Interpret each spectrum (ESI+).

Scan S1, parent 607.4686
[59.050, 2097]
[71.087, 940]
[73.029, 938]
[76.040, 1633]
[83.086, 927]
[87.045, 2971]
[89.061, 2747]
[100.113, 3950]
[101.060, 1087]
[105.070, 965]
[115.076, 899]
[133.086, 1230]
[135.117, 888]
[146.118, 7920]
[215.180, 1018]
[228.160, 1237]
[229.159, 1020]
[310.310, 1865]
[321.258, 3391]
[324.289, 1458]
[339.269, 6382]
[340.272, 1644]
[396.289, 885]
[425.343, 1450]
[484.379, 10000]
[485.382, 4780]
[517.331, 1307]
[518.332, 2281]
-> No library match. Formula: undetermined. Low-mass fragments fit 146.118 C7H16NO2+, 135.117 C10H15+, 133.086 C6H13O3+, 115.076 C6H11O2+, 105.070 C8H9+, 101.060 C5H9O2+, 100.113 C6H14N+, 89.061 C4H9O2+, 87.045 C4H7O2+, 83.086 C6H11+, 76.040 C2H6NO2+, 73.029 C3H5O2+, 71.087 C5H11+. It comes off at 1019 s.

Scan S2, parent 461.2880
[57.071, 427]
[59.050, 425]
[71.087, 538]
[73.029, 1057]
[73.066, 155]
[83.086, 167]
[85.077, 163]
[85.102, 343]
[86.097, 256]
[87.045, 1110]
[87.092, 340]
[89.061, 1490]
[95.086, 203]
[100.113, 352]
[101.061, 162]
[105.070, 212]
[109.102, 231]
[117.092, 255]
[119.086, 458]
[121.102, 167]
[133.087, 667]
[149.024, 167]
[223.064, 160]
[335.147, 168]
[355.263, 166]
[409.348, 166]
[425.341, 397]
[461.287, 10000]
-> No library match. Formula: undetermined. Low-mass fragments fit 133.087 C6H13O3+, 121.102 C9H13+, 119.086 C9H11+, 117.092 C6H13O2+, 109.102 C8H13+, 105.070 C8H9+, 101.061 C5H9O2+, 100.113 C6H14N+, 95.086 C7H11+, 89.061 C4H9O2+, 87.092 C4H11N2+, 87.045 C4H7O2+, 86.097 C5H12N+, 85.102 C6H13+, 85.077 C4H9N2+, 83.086 C6H11+. It comes off at 1019 s.

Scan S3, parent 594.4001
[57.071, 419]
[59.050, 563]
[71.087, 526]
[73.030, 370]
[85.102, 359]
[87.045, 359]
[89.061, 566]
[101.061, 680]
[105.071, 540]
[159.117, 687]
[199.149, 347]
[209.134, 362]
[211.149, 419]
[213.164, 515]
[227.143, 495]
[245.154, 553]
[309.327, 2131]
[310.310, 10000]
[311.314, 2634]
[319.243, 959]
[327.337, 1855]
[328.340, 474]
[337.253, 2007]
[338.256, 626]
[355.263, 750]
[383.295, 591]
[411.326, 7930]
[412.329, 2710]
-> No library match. Formula: undetermined. Low-mass fragments fit 159.117 C12H15+, 105.071 C8H9+, 101.061 C5H9O2+, 89.061 C4H9O2+. It comes off at 1019 s.

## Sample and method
Source: Fusarium fujikuroi
Acquired on: Q Exactive
Medium: high-nitrogen ICI medium (60 mM NH4NO3)
Treatment: unconditioned medium control
Material: culture extract
Data set: Fusarium
Accession: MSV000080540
